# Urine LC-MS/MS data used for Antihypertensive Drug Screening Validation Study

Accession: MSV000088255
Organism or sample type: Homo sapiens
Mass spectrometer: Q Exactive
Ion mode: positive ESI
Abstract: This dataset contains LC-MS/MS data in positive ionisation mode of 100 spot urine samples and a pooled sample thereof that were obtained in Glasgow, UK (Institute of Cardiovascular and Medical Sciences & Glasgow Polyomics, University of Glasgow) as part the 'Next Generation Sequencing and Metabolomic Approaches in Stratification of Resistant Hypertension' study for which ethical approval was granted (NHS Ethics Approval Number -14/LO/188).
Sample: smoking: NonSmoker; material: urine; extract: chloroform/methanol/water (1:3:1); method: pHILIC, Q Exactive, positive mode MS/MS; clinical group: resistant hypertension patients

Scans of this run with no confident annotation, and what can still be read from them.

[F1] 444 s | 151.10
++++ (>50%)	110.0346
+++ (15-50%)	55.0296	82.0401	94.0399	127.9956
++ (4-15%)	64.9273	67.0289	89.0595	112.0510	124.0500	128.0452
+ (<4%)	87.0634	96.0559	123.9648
By mass alone: 55.0296 C2H3N2+.

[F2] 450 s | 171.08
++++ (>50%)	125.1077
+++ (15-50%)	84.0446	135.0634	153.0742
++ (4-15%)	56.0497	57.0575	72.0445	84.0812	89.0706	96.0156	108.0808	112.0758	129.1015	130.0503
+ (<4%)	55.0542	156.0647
By mass alone: 108.0808 C7H10N+.

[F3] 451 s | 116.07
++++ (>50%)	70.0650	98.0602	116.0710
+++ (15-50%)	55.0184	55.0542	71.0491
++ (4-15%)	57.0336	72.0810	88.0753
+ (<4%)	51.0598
By mass alone: 98.0602 C5H8NO+, 88.0753 C4H10NO+, 72.0810 C4H10N+, 71.0491 C4H7O+, 70.0650 C4H8N+, 57.0336 C3H5O+, 55.0542 C4H7+, 55.0184 C3H3O+. Commonly read as 70.0650 (proline immonium), though other structures fit.

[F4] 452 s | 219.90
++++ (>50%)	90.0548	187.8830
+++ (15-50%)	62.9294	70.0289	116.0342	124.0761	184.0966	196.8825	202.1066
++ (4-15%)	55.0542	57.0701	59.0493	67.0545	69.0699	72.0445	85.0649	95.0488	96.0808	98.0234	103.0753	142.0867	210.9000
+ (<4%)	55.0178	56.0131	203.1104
Not annotated.

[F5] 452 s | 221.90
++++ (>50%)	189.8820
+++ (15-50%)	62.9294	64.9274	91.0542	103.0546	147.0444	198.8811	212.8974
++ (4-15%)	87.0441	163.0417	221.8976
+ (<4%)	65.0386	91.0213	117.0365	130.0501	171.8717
Likely inorganic or metal-containing ion. This scan alone may not settle the call. (p = 0.78)

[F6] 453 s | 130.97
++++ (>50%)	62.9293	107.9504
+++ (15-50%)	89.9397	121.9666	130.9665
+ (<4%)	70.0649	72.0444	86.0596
Likely inorganic or metal-containing ion. (p = 0.80)

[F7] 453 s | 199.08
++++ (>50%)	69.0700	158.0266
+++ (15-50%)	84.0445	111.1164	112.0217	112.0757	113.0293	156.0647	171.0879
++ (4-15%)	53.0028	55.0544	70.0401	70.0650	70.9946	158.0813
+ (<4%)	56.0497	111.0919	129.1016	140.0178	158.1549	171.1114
By mass alone: 111.1164 C8H15+, 70.0401 C2H4N3+, 69.0700 C5H9+, 55.0544 C4H7+.

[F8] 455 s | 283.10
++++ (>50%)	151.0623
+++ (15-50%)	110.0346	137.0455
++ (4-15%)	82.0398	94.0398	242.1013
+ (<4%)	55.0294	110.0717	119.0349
By mass alone: 110.0346 C4H4N3O+, 94.0398 C4H4N3+.

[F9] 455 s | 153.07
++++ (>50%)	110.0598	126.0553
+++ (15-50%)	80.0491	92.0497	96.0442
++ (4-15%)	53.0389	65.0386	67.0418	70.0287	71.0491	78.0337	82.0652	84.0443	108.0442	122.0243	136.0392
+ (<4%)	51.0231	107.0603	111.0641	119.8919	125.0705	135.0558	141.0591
No confident match or formula.

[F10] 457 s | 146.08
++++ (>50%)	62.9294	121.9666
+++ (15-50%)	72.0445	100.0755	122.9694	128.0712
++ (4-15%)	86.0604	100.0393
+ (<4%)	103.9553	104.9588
By mass alone: 128.0712 C6H10NO2+, 100.0755 C5H10NO+, 100.0393 C4H6NO2+, 86.0604 C4H8NO+, 72.0445 C3H6NO+.

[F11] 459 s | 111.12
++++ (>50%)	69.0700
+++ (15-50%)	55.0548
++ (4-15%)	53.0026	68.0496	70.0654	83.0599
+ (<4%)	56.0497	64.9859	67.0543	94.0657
No annotation.

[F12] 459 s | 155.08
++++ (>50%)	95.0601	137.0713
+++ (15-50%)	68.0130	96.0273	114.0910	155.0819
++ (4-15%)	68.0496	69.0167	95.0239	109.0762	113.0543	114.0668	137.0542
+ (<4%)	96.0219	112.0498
By mass alone: 137.0713 C7H9N2O+, 109.0762 C6H9N2+, 95.0601 C5H7N2+, 95.0239 C4H3N2O+, 68.0496 C4H6N+, 68.0130 C3H2NO+.

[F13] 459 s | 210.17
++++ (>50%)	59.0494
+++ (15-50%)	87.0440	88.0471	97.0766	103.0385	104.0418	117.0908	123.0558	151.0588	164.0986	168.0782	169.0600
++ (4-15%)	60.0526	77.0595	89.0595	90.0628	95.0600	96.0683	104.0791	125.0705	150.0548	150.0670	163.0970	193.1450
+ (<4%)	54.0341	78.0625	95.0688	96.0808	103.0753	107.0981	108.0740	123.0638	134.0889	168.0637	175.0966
By mass alone: 97.0766 C5H9N2+, 95.0600 C5H7N2+, 77.0595 C3H9O2+.

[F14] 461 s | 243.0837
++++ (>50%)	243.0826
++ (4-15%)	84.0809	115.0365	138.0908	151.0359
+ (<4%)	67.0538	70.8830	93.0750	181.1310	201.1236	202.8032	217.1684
By mass alone: 84.0809 C5H10N+, 67.0538 C5H7+. Commonly read as 84.0809 (lysine or pipecolate immonium), though other structures fit.

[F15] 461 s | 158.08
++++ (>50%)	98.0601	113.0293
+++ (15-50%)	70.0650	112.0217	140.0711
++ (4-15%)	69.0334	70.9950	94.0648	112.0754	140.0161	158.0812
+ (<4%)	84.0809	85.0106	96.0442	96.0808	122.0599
By mass alone: 140.0711 C7H10NO2+, 112.0754 C6H10NO+, 98.0601 C5H8NO+, 94.0648 C6H8N+, 70.0650 C4H8N+, 69.0334 C4H5O+. Commonly read as 70.0650 (proline immonium), though other structures fit.

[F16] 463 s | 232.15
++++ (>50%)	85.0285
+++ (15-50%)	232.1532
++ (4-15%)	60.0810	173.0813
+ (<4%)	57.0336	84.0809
By mass alone: 60.0810 C3H10N+.
